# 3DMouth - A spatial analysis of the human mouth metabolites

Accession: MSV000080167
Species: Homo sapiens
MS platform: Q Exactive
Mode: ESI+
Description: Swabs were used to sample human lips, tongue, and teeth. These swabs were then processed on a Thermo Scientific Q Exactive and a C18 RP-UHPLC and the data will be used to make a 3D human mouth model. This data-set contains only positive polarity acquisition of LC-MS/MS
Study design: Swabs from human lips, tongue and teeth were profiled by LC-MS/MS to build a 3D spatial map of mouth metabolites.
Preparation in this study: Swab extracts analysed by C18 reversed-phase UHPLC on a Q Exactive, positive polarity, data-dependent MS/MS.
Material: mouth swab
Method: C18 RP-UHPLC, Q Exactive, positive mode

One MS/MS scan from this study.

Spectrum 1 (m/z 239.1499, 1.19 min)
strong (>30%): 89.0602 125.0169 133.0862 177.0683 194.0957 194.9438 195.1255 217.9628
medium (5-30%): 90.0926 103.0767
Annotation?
Ion formula probably C10H23O6+. Some main peaks are unassigned, so the spectrum may be mixed.
